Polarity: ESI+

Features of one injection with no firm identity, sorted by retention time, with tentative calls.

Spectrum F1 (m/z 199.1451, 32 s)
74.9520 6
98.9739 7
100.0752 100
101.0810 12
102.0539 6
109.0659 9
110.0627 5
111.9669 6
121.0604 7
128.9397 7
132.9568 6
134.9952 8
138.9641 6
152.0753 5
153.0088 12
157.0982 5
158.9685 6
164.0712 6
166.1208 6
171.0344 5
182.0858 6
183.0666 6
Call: Possibly a dimer of the ion at 100.0752. Candidate ion formulas, none certain: C10H19N2O2+, score 0.14.

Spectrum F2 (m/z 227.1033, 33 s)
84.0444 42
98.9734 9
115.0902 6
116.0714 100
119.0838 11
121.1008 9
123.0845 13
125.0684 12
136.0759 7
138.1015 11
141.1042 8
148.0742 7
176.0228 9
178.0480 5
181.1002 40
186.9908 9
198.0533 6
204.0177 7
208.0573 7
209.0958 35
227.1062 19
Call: Likely formula C10H14N2O4 ([M+H]+, ion C10H15N2O4+). This scan alone may not settle the call.
Peak assignments: 136.0759 C8H10NO+ loss of C2H5NO3; 121.1008 C9H13+ loss of CH2N2O4; 116.0714 C5H10NO2+ loss of C5H5NO2; 84.0444 C4H6NO+ loss of C6H9NO3

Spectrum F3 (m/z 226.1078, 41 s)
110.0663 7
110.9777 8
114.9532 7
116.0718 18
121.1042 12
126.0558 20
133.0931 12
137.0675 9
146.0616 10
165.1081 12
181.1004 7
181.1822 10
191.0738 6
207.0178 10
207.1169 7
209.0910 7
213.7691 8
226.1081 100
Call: The ion is C11H16NO4+. This scan alone may not settle the call.

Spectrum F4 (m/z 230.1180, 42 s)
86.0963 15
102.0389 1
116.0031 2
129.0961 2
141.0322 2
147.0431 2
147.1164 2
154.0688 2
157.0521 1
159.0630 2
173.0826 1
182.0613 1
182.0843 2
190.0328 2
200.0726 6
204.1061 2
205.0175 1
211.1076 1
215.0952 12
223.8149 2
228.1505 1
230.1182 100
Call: Likely formula C14H15NO2 ([M+H]+, ion C14H16NO2+).

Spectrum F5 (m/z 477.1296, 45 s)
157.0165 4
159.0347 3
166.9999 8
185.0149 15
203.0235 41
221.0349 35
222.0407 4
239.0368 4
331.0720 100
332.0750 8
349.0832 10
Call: Likely metal adduct ion.

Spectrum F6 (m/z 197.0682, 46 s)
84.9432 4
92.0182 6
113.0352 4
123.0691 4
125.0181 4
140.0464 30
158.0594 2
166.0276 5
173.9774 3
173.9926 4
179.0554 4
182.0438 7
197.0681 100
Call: Likely formula C7H8N4O3 ([M+H]+, ion C7H9N4O3+).

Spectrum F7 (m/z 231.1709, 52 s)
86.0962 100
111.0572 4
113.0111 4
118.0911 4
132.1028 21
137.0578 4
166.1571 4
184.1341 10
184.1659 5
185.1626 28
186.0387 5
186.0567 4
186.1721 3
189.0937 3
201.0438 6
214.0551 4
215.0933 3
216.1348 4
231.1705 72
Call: Likely formula C11H22N2O3 ([M+H]+, ion C11H23N2O3+). Likely class: Carboxylic acids and derivatives. This scan alone may not settle the call.
Candidates for C11H22N2O3 [M+H]+, with the chance of each: 0.23 Valylleucine, CC(C)CC(NC(=O)C(N)C(C)C)C(=O)O; 0.10 ValylIsoleucine, CCC(C)C(NC(=O)C(N)C(C)C)C(=O)O; 0.04 Leucylvaline, CC(C)CC(N)C(=O)NC(C(=O)O)C(C)C; 0.63 not listed
Peak assignments: 231.1705 C11H23N2O3+ precursor; 184.1341 C10H18NO2+ loss of CH5NO; 132.1028 C6H14NO2+ loss of C5H9NO; 86.0962 C5H12N+ loss of C6H11NO3

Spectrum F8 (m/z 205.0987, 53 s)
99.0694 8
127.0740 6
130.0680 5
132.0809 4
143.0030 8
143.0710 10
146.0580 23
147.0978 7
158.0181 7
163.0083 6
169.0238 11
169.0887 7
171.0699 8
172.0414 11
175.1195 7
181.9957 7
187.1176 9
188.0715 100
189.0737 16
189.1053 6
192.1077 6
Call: Likely Tryptophan, NC(Cc1c[nH]c2ccccc12)C(=O)O (C11H12N2O2, [M+H]+). Likely class: Indoles and derivatives. This scan alone may not settle the call.
Candidates for C11H12N2O2 [M+H]+, with the chance of each: 0.79 Tryptophan, NC(Cc1c[nH]c2ccccc12)C(=O)O; 0.21 not listed
Peak assignments: 188.0715 C11H10NO2+ loss of NH3

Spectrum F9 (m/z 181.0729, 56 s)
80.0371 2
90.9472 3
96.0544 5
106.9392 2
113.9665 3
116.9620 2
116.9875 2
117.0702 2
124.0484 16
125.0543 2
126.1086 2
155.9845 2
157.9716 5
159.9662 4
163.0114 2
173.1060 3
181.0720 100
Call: Tentative composition C7H9N4O2+.

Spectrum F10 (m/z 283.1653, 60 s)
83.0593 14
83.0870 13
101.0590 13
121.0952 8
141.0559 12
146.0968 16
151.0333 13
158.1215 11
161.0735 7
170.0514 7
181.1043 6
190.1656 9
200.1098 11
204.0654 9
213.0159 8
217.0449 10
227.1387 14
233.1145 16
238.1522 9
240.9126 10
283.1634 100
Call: Tentative composition C14H23N2O4+. This ion alone may not settle the call.

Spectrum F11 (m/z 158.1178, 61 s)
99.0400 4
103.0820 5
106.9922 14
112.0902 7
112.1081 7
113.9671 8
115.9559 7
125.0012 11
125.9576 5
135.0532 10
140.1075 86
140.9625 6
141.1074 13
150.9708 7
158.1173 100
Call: Likely formula C8H15NO2 ([M+H]+, ion C8H16NO2+). This scan alone may not settle the call.
Peak assignments: 158.1173 C8H16NO2+ precursor; 140.1075 C8H14NO+ loss of H2O

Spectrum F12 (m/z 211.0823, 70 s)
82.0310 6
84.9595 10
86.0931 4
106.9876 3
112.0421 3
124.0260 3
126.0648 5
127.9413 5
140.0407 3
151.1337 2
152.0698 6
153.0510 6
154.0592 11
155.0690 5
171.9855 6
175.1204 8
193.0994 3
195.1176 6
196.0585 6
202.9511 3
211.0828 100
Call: The ion is C8H11N4O3+. This scan alone may not settle the call.

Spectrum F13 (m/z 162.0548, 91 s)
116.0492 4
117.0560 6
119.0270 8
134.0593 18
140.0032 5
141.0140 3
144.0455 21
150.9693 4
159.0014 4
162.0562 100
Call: The ion is C9H8NO2+. This scan alone may not settle the call.

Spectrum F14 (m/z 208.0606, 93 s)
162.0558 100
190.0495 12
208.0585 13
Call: Likely formula C10H9NO4 ([M+H]+, ion C10H10NO4+). This scan alone may not settle the call.
Peak assignments: 208.0585 C10H10NO4+ precursor; 190.0495 C10H8NO3+ loss of H2O; 162.0558 C9H8NO2+ loss of CH2O2

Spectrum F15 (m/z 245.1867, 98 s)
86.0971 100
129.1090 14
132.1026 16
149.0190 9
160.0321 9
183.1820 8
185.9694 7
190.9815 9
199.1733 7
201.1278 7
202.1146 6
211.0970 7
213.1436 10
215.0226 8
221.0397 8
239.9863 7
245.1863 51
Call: Likely formula C12H24N2O3 ([M+H]+, ion C12H25N2O3+). Likely class: Carboxylic acids and derivatives.
Candidates for C12H24N2O3 [M+H]+, with the chance of each: 0.09 Leucylleucine, CC(C)CC(N)C(=O)NC(CC(C)C)C(=O)O; 0.06 H-Leu-Ile-OH, CCC(C)C(NC(=O)C(N)CC(C)C)C(=O)O; 0.85 not listed
Peak assignments: 245.1863 C12H25N2O3+ precursor; 132.1026 C6H14NO2+ loss of C6H11NO; 86.0971 C5H12N+ loss of C7H13NO3
